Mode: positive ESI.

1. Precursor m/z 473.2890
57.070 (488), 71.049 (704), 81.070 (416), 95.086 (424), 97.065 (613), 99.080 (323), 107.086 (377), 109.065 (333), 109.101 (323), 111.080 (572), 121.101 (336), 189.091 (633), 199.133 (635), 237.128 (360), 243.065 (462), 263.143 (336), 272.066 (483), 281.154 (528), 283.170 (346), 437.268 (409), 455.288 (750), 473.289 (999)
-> Fragments: 199.133 C11H19O3+, 71.049 C4H7O+. Ion formula C28H41O6+; adduct and structure open. tR 4.4 min.

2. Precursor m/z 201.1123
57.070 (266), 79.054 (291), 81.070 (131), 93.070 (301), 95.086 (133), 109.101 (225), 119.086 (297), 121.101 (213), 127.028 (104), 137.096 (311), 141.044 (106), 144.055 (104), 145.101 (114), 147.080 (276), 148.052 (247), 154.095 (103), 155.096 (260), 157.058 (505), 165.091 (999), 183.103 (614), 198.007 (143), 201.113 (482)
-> Fragment formulas: 165.091 C10H13O2+, 137.096 C9H13O+. Likely formula C10H16O4 ([M+H]+, ion C10H17O4+). tR 4.4 min.

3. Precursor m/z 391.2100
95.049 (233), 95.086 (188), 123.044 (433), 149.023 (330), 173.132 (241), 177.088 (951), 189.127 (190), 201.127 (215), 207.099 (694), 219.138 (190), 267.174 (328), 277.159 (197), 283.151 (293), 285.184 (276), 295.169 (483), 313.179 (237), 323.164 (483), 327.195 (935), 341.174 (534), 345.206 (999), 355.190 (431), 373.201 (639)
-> Fragments: 373.201 C22H29O5+, 345.206 C21H29O4+, 341.174 C21H25O4+, 327.195 C21H27O3+. Tentative composition C22H31O6+. tR 4.5 min.

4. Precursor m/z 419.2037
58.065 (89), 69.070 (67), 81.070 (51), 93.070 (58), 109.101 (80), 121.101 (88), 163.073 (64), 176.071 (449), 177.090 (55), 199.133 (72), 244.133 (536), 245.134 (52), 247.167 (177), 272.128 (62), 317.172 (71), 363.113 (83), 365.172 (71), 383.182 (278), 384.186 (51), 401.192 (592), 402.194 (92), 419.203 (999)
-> Fragment formulas: 247.167 C14H24NaO2+, 121.101 C9H13+, 109.101 C8H13+. Likely formula C21H32O7 ([M+Na]+, ion C21H32NaO7+). tR 4.5 min.

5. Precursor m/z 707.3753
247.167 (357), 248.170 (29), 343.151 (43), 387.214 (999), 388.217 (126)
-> Candidate ion formulas, none certain: C39H56NaO10+ 0.42. tR 4.5 min.

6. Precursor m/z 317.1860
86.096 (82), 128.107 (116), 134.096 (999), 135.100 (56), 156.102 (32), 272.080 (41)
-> Peaks explained: 134.096 C9H12N+, 128.107 C7H14NO+. Tentative composition C18H25N2O3+. tR 4.4 min.
Structure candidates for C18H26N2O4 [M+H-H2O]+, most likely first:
Simplicilliumtide H, CCC(C)C(NC(C)=O)C(=O)N(C)C(Cc1ccccc1)C(=O)O: 34%
CC(=O)NC(CC(C)C)C(=O)N(C)C(Cc1ccccc1)C(=O)O (in silico): 6%
not listed: 60%

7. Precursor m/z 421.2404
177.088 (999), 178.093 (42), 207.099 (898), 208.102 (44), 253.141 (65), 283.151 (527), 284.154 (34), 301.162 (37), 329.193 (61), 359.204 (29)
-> Fragment formulas: 329.193 C13H25N6O4+, 207.099 C8H11N6O+, 177.088 C7H9N6+. Likely COCOCN(COC)c1nc(N(COC)COC)nc(N(COC)COC)n1 (C16H32N6O7, [M+H]+). Class: Organonitrogen compounds. tR 4.5 min.
Structure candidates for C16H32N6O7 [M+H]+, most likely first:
COCOCN(COC)c1nc(N(COC)COC)nc(N(COC)COC)n1: 76%
not listed: 24%

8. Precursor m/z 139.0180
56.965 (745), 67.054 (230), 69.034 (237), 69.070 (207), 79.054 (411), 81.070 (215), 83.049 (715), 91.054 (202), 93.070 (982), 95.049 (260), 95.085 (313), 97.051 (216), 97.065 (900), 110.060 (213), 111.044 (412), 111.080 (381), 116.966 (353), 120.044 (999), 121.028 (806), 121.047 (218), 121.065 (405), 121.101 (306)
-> Reads as calcium adduct ion (CaC4H7N2O+). This scan alone may not settle the call. tR 4.5 min.

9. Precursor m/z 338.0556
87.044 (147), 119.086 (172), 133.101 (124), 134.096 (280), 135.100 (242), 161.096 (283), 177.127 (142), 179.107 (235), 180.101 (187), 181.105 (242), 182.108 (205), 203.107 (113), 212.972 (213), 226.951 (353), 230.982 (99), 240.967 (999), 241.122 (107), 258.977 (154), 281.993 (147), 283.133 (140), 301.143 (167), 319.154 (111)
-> Reads as inorganic or metal-containing ion. This scan alone may not settle the call. tR 4.4 min.

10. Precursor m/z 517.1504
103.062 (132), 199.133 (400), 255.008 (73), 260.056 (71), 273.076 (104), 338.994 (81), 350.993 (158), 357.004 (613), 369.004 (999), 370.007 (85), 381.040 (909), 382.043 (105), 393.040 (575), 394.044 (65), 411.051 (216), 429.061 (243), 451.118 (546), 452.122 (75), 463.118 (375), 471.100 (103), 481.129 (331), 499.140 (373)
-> Losses from the precursor: H2O to 499.140, 2 H2O to 481.129, 3 H2O to 463.118. tR 4.5 min.

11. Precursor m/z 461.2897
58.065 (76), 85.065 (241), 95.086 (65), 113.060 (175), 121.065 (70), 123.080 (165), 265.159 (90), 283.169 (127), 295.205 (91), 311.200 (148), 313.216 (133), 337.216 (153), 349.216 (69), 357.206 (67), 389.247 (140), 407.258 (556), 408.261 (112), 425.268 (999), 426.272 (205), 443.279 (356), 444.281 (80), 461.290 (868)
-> Likely formula C27H40O6 ([M+H]+, ion C27H41O6+). Class: Steroids and steroid derivatives. tR 4.5 min.

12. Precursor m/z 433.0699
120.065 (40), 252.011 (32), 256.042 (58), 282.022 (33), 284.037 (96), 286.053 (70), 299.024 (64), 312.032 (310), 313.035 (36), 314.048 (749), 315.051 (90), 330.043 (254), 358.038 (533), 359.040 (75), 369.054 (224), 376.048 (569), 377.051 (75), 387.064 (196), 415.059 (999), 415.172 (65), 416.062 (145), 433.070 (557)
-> Reads as iron adduct ion (FeC18H21N2O7+). tR 4.5 min.

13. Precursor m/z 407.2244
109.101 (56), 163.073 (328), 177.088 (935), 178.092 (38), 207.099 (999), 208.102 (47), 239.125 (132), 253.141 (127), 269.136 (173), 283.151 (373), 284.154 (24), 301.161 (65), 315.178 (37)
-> Assigned ions: 207.099 C8H11N6O+, 177.088 C7H9N6+, 163.073 C6H7N6+. Likely formula C15H30N6O7 ([M+H]+, ion C15H31N6O7+). tR 4.5 min.
Structure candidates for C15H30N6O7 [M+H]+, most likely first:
COCOCN(COC)c1nc(N(CO)COC)nc(N(COC)COC)n1: 49%
not listed: 51%

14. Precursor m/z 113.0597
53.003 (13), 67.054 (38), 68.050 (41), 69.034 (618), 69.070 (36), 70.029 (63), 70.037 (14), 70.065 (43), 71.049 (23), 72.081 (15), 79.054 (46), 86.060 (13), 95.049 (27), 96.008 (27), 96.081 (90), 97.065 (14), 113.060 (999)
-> Main product ions: 95.049 C6H7O+, 69.070 C5H9+, 69.034 C4H5O+, 67.054 C5H7+. Tentatively (Hydroxyethyl)methacrylate, C=C(C)C(=O)OCCO (C6H10O3, [M+H-H2O]+). tR 4.4 min.
Structure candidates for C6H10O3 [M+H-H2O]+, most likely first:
(Hydroxyethyl)methacrylate, C=C(C)C(=O)OCCO: 67%
not listed: 33%

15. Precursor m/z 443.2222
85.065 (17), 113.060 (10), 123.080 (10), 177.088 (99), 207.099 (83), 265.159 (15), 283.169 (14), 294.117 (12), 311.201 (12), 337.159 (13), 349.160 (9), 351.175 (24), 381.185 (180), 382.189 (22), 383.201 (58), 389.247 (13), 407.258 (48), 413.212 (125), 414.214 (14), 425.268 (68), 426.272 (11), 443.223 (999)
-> Fragment formulas: 413.212 C15H30N6NaO6+, 383.201 C14H28N6NaO5+, 381.185 C14H26N6NaO5+. [M+Na]+ of C16H32N6O7; a weak lead is COCOCN(COC)c1nc(N(COC)COC)nc(N(COC)COC)n1 or something close to it. tR 4.5 min.
Structure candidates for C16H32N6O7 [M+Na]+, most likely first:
COCOCN(COC)c1nc(N(COC)COC)nc(N(COC)COC)n1: 20%
COCN(COC)c1nc(N(COC)COC)nc(N(COC)COCCO)n1 (in silico): 4%
not listed: 76%

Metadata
Organism: Alternaria
Instrument: Q Exactive
Preparation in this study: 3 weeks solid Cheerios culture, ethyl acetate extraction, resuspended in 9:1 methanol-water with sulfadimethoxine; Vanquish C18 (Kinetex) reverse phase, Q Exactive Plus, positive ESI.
Time: 3 weeks
Extract: ethyl acetate
Method: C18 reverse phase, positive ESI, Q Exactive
Material: fungal culture extract
Study: Chemical and Genetic Fungal Diversity
Repository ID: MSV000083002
